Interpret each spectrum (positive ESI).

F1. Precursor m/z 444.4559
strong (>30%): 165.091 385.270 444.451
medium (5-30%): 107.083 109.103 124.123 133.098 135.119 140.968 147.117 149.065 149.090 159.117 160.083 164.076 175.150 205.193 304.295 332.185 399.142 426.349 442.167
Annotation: By mass alone: 165.091 C10H13O2+, 147.117 C11H15+. Formula: undetermined. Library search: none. Retention time: 12.8 min.

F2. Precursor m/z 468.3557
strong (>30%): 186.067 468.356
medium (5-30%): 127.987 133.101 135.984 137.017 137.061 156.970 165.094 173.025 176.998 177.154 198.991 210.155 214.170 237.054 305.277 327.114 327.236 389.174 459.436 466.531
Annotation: By mass alone: 133.101 C10H13+. Formula: undetermined. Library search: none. Retention time: 13.1 min.

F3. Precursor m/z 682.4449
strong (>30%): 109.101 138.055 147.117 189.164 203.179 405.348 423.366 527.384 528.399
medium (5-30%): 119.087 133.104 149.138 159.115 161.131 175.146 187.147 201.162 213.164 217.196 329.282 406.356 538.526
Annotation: By mass alone: 138.055 C7H8NO2+, 109.101 C8H13+. Formula: undetermined. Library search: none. Retention time: 13.3 min.

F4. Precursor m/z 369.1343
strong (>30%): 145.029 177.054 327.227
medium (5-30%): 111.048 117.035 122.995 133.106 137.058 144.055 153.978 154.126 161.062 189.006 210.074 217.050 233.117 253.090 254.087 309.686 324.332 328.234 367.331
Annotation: By mass alone: 144.055 C8H6N3+. Formula: undetermined. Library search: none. Retention time: 13.7 min.

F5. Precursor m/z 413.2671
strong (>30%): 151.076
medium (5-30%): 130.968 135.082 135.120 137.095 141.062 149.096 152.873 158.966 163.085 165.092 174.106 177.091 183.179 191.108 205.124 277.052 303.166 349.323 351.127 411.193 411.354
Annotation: Likely formula C26H36O4 ([M+H]+, ion C26H37O4+). Retention time: 14.0 min.
Peaks:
  m/z 137.095 C9H13O+
  m/z 149.096 C10H13O+
  m/z 151.076 C9H11O2+
  m/z 177.091 C11H13O2+

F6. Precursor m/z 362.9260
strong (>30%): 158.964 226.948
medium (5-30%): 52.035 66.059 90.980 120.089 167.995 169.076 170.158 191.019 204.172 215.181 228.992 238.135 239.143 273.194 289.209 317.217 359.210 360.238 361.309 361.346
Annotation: Best ion formula, uncertain: C11H6Cl3N4O2S+. Retention time: 16.2 min.
Peaks:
  m/z 167.995 C6H3ClN3O+ loss of C5H3Cl2NOS

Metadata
Species: Homo sapiens
Instrument: maXis
Study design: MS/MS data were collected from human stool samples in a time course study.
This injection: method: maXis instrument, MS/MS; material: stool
Project: Human Stool Study from Human Stool
Repository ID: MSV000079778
